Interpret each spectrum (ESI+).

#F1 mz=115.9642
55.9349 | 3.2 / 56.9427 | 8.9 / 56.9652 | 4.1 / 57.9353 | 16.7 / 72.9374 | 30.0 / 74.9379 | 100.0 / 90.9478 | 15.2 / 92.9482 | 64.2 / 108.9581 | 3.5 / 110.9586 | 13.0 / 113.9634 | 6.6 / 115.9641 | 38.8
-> Reads as inorganic or metal-containing ion. RT = 12.3 min

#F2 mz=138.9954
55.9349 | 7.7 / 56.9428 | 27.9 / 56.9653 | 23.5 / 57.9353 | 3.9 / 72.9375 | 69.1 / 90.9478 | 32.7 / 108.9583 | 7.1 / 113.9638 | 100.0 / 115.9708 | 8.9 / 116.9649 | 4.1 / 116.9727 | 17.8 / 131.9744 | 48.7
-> Reads as inorganic or metal-containing ion. RT = 12.3 min

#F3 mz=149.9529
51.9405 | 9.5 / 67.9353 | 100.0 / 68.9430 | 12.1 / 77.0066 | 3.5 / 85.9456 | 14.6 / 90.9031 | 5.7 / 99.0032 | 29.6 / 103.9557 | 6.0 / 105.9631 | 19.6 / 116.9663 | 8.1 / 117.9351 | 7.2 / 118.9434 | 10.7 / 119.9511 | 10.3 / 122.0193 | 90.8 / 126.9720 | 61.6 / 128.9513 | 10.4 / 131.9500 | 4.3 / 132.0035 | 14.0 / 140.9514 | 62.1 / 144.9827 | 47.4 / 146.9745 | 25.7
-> Reads as inorganic or metal-containing ion. RT = 12.2 min

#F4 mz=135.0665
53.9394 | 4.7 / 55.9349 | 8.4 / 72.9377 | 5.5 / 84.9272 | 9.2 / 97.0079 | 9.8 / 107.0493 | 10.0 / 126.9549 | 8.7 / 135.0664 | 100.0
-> Ion formula probably C6H7N4+. A better scan would help confirm this. RT = 12.2 min

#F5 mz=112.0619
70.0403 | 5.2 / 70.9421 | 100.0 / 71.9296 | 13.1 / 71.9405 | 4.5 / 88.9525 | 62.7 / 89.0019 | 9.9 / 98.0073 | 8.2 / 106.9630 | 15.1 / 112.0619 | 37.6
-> Ion formula probably C3H6N5+. Some main peaks are unassigned, so the spectrum may be mixed. RT = 12.2 min

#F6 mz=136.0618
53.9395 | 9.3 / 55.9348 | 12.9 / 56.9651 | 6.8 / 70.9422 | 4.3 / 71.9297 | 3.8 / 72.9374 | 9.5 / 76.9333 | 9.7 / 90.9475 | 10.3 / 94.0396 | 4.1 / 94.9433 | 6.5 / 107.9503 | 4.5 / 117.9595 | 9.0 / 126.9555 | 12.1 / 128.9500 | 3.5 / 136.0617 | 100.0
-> Reads as inorganic or metal-containing ion. RT = 12.2 min

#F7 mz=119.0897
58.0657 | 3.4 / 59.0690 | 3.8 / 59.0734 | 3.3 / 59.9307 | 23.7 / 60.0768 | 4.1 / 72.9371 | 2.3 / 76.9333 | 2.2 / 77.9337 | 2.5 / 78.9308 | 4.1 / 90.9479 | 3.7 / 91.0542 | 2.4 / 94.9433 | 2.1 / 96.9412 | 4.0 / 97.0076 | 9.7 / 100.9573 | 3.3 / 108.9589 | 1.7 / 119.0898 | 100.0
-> Losses from the precursor: C2H4O2 to 59.0690. RT = 12.2 min

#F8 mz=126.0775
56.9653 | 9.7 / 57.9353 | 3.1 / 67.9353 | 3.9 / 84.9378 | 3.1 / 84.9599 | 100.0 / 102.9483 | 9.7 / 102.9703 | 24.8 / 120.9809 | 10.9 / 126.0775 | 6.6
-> Reads as inorganic or metal-containing ion. RT = 12.2 min

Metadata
Source given for the study: environmental samples
MS platform: Q Exactive
Method: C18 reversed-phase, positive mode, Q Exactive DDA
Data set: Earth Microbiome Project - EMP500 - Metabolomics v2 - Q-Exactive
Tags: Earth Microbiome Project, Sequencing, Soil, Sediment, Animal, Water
